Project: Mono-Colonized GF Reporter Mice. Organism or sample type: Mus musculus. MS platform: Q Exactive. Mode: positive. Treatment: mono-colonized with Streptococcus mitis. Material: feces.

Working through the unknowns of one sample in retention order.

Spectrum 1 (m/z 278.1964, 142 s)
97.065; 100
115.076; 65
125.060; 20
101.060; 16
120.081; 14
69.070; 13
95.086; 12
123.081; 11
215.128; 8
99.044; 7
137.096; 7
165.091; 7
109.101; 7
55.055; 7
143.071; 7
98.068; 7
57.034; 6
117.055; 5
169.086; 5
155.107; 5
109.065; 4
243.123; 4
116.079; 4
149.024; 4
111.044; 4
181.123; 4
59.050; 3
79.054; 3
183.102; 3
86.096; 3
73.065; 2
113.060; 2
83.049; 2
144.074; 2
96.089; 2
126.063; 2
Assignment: Likely formula C13H24O5 ([M+NH4]+, ion C13H28NO5+).
Fragment ions: m/z 215.128 C11H19O4+ (C2H9NO lost); m/z 165.091 C10H13O2+; m/z 143.071 C7H11O3+; m/z 137.096 C9H13O+; m/z 125.060 C7H9O2+; m/z 123.081 C8H11O+; m/z 117.055 C5H9O3+; m/z 115.076 C6H11O2+; m/z 109.101 C8H13+; m/z 109.065 C7H9O+; m/z 101.060 C5H9O2+; m/z 99.044 C5H7O2+; m/z 97.065 C6H9O+; m/z 95.086 C7H11+; m/z 69.070 C5H9+; m/z 57.034 C3H5O+; m/z 55.055 C4H7+

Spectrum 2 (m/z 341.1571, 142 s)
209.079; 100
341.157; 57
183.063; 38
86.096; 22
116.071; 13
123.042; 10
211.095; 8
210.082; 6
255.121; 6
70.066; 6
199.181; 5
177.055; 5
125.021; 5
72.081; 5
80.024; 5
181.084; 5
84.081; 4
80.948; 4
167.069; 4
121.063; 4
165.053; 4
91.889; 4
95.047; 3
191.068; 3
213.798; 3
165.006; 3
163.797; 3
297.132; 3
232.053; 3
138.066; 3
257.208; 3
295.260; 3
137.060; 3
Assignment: Fragments with one fitting formula: 116.071 C5H10NO2+, 86.096 C5H12N+, 70.066 C4H8N+. Formula: undetermined. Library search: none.

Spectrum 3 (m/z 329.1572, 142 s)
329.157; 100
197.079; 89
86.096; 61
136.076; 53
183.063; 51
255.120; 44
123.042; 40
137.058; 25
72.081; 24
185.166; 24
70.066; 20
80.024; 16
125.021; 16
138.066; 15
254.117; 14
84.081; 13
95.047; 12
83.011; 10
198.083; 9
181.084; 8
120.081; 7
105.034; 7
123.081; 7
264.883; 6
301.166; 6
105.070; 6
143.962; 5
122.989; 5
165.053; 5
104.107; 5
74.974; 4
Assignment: Fragments with one fitting formula: 138.066 C6H8N3O+, 136.076 C8H10NO+, 123.081 C8H11O+, 120.081 C8H10N+, 105.070 C8H9+, 104.107 C5H14NO+, 86.096 C5H12N+, 84.081 C5H10N+, 72.081 C4H10N+, 70.066 C4H8N+. Formula: undetermined. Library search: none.

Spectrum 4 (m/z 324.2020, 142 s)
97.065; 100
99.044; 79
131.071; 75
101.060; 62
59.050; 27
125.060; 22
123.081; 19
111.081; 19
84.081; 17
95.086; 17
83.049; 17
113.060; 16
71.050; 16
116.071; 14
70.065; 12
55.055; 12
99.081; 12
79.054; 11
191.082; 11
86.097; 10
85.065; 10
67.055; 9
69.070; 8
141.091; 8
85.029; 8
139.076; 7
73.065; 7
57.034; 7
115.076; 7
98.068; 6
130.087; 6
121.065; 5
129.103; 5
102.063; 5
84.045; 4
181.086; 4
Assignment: Likely formula C14H26O7 ([M+NH4]+, ion C14H30NO7+).
Fragment ions: m/z 141.091 C8H13O2+; m/z 139.076 C8H11O2+; m/z 131.071 C6H11O3+; m/z 125.060 C7H9O2+; m/z 123.081 C8H11O+; m/z 121.065 C8H9O+; m/z 115.076 C6H11O2+; m/z 113.060 C6H9O2+; m/z 111.081 C7H11O+; m/z 101.060 C5H9O2+; m/z 99.081 C6H11O+; m/z 99.044 C5H7O2+; m/z 97.065 C6H9O+; m/z 95.086 C7H11+; m/z 85.065 C5H9O+; m/z 85.029 C4H5O2+; m/z 83.049 C5H7O+; m/z 79.054 C6H7+; m/z 73.065 C4H9O+; m/z 71.050 C4H7O+; m/z 69.070 C5H9+; m/z 67.055 C5H7+; m/z 59.050 C3H7O+; m/z 57.034 C3H5O+; m/z 55.055 C4H7+

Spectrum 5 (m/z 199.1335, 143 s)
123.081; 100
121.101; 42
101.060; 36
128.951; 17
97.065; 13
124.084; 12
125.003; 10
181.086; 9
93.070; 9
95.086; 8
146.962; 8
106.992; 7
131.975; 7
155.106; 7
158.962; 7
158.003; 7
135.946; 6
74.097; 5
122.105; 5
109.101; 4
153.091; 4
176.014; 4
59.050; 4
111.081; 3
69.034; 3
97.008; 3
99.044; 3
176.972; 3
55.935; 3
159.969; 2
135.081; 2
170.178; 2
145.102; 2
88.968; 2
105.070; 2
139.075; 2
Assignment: Likely formula C11H18O3 ([M+H]+, ion C11H19O3+).
Fragment ions: m/z 155.106 C9H15O2+ (C2H4O lost); m/z 153.091 C9H13O2+ (C2H6O lost); m/z 123.081 C8H11O+ (C3H8O2 lost); m/z 121.101 C9H13+ (C2H6O3 lost); m/z 109.101 C8H13+ (C3H6O3 lost); m/z 101.060 C5H9O2+ (C6H10O lost); m/z 97.065 C6H9O+; m/z 95.086 C7H11+; m/z 93.070 C7H9+

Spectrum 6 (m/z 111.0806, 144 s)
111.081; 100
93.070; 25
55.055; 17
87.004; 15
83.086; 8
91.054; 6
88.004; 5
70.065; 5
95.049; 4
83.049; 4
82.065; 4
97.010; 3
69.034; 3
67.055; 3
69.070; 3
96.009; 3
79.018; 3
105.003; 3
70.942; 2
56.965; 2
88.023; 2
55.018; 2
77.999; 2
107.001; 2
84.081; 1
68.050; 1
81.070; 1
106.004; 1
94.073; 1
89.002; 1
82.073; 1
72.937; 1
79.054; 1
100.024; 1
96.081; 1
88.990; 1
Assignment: Precursor loses H2O to 93.070, CO to 83.086, C2H4 to 83.049, C3H6 to 69.034. Fragments with one fitting formula: 95.049 C6H7O+, 93.070 C7H9+, 83.086 C6H11+, 83.049 C5H7O+, 82.065 C5H8N+, 81.070 C6H9+, 70.065 C4H8N+, 69.070 C5H9+, 69.034 C4H5O+, 68.050 C4H6N+, 67.055 C5H7+, 55.055 C4H7+, 55.018 C3H3O+. Formula: undetermined. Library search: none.

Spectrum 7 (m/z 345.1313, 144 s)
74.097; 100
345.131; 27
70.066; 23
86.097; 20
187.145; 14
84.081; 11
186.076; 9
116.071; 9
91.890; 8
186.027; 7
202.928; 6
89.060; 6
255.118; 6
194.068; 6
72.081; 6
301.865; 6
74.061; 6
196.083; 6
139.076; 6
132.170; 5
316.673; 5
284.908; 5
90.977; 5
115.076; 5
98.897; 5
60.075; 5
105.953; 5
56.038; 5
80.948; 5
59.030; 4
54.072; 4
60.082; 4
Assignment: Fragments with one fitting formula: 139.076 C8H11O2+, 116.071 C5H10NO2+, 115.076 C6H11O2+, 89.060 C4H9O2+, 86.097 C5H12N+, 84.081 C5H10N+, 74.097 C4H12N+, 74.061 C3H8NO+, 72.081 C4H10N+, 70.066 C4H8N+. Formula: undetermined. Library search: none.

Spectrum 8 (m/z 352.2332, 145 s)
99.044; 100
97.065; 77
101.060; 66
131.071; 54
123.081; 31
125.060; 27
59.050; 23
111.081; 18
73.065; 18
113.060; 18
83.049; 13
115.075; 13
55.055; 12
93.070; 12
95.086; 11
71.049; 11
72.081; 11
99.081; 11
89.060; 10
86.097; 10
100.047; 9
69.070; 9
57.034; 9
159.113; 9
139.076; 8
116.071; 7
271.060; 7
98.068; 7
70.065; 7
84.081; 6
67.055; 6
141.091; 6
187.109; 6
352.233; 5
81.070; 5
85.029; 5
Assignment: Ion formula probably C16H34NO7+.
Fragment ions: m/z 352.233 C16H34NO7+ precursor; m/z 141.091 C8H13O2+; m/z 139.076 C8H11O2+; m/z 131.071 C6H11O3+; m/z 125.060 C7H9O2+; m/z 123.081 C8H11O+; m/z 116.071 C5H10NO2+; m/z 115.075 C6H11O2+; m/z 113.060 C6H9O2+; m/z 111.081 C7H11O+; m/z 101.060 C5H9O2+; m/z 99.081 C6H11O+; m/z 99.044 C5H7O2+; m/z 97.065 C6H9O+; m/z 95.086 C7H11+; m/z 93.070 C7H9+; m/z 89.060 C4H9O2+; m/z 86.097 C5H12N+; m/z 85.029 C4H5O2+; m/z 84.081 C5H10N+; m/z 83.049 C5H7O+; m/z 81.070 C6H9+; m/z 73.065 C4H9O+; m/z 72.081 C4H10N+; m/z 71.049 C4H7O+; m/z 70.065 C4H8N+; m/z 69.070 C5H9+; m/z 67.055 C5H7+; m/z 59.050 C3H7O+; m/z 57.034 C3H5O+; m/z 55.055 C4H7+
Ranked candidates for C16H30O7 [M+NH4]+: C=CCOCC1COCCOCCOCCOCCOCCO1: 7%; CC1OC(CO)C(OC2CC(CO)C(O)C(O)C2C)C(O)C1C: 4%; none of these: 89%

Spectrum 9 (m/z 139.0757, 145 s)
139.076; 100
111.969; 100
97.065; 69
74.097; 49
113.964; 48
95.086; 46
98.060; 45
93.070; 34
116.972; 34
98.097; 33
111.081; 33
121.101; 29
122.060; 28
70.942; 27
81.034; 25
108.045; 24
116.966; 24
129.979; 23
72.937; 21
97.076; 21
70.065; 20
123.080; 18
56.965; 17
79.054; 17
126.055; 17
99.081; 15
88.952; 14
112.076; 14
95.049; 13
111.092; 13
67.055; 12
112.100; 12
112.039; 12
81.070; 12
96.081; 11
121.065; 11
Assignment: Precursor loses CO to 111.081, C2H2O to 97.065, CO2 to 95.086, CH2O2 to 93.070. Fragments with one fitting formula: 121.065 C8H9O+, 111.081 C7H11O+, 108.045 C6H6NO+, 99.081 C6H11O+, 98.060 C5H8NO+, 97.076 C5H9N2+, 97.065 C6H9O+, 95.086 C7H11+, 93.070 C7H9+, 81.070 C6H9+, 81.034 C5H5O+, 79.054 C6H7+, 74.097 C4H12N+, 70.065 C4H8N+, 67.055 C5H7+. Formula: undetermined. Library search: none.

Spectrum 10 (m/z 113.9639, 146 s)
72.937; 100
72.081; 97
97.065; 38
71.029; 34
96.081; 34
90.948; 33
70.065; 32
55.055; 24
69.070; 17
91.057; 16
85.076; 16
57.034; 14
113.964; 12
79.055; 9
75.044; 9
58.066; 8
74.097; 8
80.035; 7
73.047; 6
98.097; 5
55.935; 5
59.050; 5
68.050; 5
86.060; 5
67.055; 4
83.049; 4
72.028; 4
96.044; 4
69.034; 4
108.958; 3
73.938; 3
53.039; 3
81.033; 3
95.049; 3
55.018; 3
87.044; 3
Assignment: Probably not a sample metabolite as such: iron adduct ion, FeC2H4NO+. A better scan would help confirm this.

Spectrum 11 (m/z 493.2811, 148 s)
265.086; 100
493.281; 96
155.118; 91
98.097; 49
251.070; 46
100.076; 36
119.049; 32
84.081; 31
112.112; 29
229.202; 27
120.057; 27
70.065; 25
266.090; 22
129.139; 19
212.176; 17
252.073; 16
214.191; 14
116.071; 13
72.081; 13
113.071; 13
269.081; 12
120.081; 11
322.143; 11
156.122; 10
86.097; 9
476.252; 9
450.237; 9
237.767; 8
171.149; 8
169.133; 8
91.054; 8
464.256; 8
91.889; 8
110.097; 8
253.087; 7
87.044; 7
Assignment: [M+H]+ of C28H36N4O4; a weak lead is O=C1C2c3cc(ccc3OC2c2ccc(O)cc2)C2CC(O)=NCCCN1CCCCNCCCN2 or something close to it.
Fragment ions: m/z 493.281 C28H37N4O4+ precursor; m/z 464.256 C27H34N3O4+ (CH3N lost); m/z 450.237 C26H32N3O4+ (C2H5N lost); m/z 269.081 C16H13O4+; m/z 265.086 C17H13O3+; m/z 253.087 C16H13O3+; m/z 251.070 C16H11O3+; m/z 229.202 C11H25N4O+; m/z 214.191 C11H24N3O+; m/z 212.176 C11H22N3O+; m/z 171.149 C9H19N2O+; m/z 169.133 C9H17N2O+; m/z 155.118 C8H15N2O+; m/z 129.139 C7H17N2+; m/z 120.081 C8H10N+; m/z 120.057 C8H8O+•; m/z 119.049 C8H7O+; m/z 116.071 C5H10NO2+; m/z 113.071 C5H9N2O+; m/z 112.112 C7H14N+; m/z 110.097 C7H12N+; m/z 100.076 C5H10NO+; m/z 98.097 C6H12N+; m/z 91.054 C7H7+; m/z 87.044 C4H7O2+; m/z 86.097 C5H12N+; m/z 84.081 C5H10N+; m/z 72.081 C4H10N+; m/z 70.065 C4H8N+
Ranked candidates for C28H36N4O4 [M+H]+: O=C1C2c3cc(ccc3OC2c2ccc(O)cc2)C2CC(O)=NCCCN1CCCCNCCCN2: 35%; O=C1CC2NCCCNCCCCN(CCCN1)C(=O)C=Cc1ccc(O)c(c1)Oc1ccc2cc1: 12%; O=C1CC2NCCCNCCCCN(CCCN1)C(=O)C1c3c(cccc32)OC1c1ccc(O)cc1: 11%; O=C1CC2NCCCCNCCCN(CCCN1)C(=O)C1c3cc2ccc3OC1c1ccc(O)cc1: 6%; none of these: 36%

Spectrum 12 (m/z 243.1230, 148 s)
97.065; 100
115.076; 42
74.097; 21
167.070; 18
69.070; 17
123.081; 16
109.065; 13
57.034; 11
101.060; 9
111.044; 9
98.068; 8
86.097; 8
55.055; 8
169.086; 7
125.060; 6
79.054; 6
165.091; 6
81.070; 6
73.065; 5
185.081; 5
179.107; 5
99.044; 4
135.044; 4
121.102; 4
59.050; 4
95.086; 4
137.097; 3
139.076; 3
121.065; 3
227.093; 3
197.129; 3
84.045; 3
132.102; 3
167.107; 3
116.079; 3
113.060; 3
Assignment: Likely formula C12H18O5 ([M+H]+, ion C12H19O5+).
Fragment ions: m/z 185.081 C9H13O4+ (C3H6O lost); m/z 179.107 C11H15O2+ (CH2O2 + H2O lost); m/z 169.086 C9H13O3+ (C3H6O2 lost); m/z 167.070 C9H11O3+ (C3H8O2 lost); m/z 165.091 C10H13O2+ (C2H6O3 lost); m/z 125.060 C7H9O2+; m/z 123.081 C8H11O+; m/z 121.102 C9H13+; m/z 115.076 C6H11O2+; m/z 111.044 C6H7O2+; m/z 109.065 C7H9O+; m/z 101.060 C5H9O2+; m/z 99.044 C5H7O2+; m/z 97.065 C6H9O+; m/z 81.070 C6H9+; m/z 79.054 C6H7+; m/z 73.065 C4H9O+; m/z 69.070 C5H9+; m/z 57.034 C3H5O+; m/z 55.055 C4H7+

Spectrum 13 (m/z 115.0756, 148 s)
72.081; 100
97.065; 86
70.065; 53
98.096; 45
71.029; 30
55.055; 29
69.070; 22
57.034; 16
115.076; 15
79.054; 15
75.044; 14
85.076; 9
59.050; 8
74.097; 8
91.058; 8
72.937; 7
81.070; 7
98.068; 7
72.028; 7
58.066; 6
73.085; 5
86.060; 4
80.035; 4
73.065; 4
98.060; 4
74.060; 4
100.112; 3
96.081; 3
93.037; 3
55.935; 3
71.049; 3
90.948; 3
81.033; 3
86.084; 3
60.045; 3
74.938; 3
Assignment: Precursor loses H2O to 97.065, 2 H2O to 79.054, CH2O2 to 69.070, C2H4O2 to 55.055. Fragments with one fitting formula: 97.065 C6H9O+, 85.076 C4H9N2+, 81.070 C6H9+, 75.044 C3H7O2+, 70.065 C4H8N+, 69.070 C5H9+, 59.050 C3H7O+, 58.066 C3H8N+, 57.034 C3H5O+, 55.055 C4H7+. Formula: undetermined. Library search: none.

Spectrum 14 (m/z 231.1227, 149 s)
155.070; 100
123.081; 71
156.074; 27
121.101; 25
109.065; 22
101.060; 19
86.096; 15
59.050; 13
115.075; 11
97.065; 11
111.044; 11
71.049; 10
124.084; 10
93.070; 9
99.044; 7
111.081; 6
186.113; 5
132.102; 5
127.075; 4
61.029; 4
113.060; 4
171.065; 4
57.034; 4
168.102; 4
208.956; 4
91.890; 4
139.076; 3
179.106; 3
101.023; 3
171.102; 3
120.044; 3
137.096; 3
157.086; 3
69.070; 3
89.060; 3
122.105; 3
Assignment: Fragments with one fitting formula: 155.070 C8H11O3+, 123.081 C8H11O+, 121.101 C9H13+, 115.075 C6H11O2+, 111.081 C7H11O+, 111.044 C6H7O2+, 109.065 C7H9O+, 101.060 C5H9O2+, 97.065 C6H9O+, 93.070 C7H9+, 86.096 C5H12N+, 71.049 C4H7O+, 59.050 C3H7O+. Formula: undetermined. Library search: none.

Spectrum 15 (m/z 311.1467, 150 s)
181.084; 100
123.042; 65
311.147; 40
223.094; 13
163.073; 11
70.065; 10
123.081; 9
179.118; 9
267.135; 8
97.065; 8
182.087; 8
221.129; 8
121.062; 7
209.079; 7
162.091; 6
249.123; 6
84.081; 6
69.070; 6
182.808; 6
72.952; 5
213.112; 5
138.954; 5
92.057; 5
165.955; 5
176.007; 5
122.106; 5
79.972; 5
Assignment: Ion formula probably C14H24NaO6+.
Fragment ions: m/z 311.147 C14H24NaO6+ precursor; m/z 223.094 C10H16NaO4+ (C4H8O2 lost); m/z 213.112 C11H17O4+ (C3H7NaO2 lost); m/z 209.079 C9H14NaO4+; m/z 181.084 C8H14NaO3+; m/z 163.073 C8H12NaO2+; m/z 123.081 C8H11O+; m/z 123.042 C5H8NaO2+; m/z 121.062 C6H10NaO+; m/z 97.065 C6H9O+; m/z 69.070 C5H9+

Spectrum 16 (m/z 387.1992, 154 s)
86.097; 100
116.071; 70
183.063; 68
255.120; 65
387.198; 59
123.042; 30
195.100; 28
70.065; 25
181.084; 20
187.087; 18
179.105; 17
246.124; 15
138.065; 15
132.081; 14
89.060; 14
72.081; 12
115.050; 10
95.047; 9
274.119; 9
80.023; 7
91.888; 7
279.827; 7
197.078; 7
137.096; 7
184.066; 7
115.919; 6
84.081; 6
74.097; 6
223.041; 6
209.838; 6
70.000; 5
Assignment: Fragments with one fitting formula: 137.096 C9H13O+, 132.081 C9H10N+, 116.071 C5H10NO2+, 115.050 C4H7N2O2+, 89.060 C4H9O2+, 86.097 C5H12N+, 84.081 C5H10N+, 74.097 C4H12N+, 72.081 C4H10N+, 70.065 C4H8N+. Formula: undetermined. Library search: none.
